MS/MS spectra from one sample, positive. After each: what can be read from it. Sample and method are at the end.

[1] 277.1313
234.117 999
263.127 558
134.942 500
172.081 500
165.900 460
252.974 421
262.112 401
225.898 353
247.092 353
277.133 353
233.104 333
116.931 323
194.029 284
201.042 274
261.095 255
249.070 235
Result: Best ion formula, uncertain: C18H17N2O+. A better scan would help confirm this. Some main peaks are unassigned, so the spectrum may be mixed. RT = 198 s

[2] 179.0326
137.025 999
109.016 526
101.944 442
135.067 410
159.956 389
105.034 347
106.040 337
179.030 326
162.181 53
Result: The ion is C9H7O4+. A better scan would help confirm this. RT = 200 s

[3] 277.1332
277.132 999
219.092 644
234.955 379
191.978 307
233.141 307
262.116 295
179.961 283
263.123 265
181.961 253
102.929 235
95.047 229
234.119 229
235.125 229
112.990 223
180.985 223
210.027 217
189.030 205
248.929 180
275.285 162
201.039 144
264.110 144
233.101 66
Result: Best ion formula, uncertain: C18H17N2O+. Some main peaks are unassigned, so the spectrum may be mixed. RT = 202 s

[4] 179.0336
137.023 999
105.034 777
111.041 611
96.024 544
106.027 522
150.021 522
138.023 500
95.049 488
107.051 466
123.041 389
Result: Likely formula C9H6O4 ([M+H]+, ion C9H7O4+). RT = 203 s

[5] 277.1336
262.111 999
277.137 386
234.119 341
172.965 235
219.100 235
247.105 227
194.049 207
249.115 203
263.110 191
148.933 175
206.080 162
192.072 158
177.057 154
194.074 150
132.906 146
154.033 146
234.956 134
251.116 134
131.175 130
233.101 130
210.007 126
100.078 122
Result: Best ion formula, uncertain: C18H17N2O+. Some main peaks are unassigned, so the spectrum may be mixed. RT = 207 s

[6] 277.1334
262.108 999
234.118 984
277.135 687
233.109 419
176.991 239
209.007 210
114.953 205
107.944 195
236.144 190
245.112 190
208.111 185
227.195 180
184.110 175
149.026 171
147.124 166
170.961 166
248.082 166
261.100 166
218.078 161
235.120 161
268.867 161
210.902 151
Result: The ion is C18H17N2O+. RT = 209 s

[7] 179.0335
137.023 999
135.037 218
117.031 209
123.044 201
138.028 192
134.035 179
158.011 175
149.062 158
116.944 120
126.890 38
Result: Likely formula C9H6O4 ([M+H]+, ion C9H7O4+). Estimated probability 0.75. RT = 210 s.
Peak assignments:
137.023: C7H5O3+ (C2H2O lost)
123.044: C7H7O2+ (C2O2 lost)
Candidates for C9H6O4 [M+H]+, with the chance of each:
2,6-dioxabicyclo[5.2.2]undeca-1(9),7,10-triene-3,5-dione, O=C1CC(=O)Oc2ccc(cc2)O1, p=26%
4,7-Dihydroxycoumarin, O=c1cc(O)c2ccc(O)cc2o1, p=13%
10-oxatricyclo[5.2.1.02,6]dec-8-ene-3,4,5-trione, O=C1C(=O)C2C3C=CC(O3)C2C1=O, p=9%
none of these, p=52%

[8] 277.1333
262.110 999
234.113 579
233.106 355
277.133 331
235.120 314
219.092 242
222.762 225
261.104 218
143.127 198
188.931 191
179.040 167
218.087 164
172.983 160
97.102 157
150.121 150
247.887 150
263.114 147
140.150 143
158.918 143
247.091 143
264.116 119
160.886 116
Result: The ion is C18H17N2O+. Some main peaks are unassigned, so the spectrum may be mixed. RT = 210 s

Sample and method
Acquired on: maXis
Method: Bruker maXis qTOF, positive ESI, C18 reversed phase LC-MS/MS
Run type: standard
Material: natural product library compound MLS000736760
Study: NIH Natural Products Library
MassIVE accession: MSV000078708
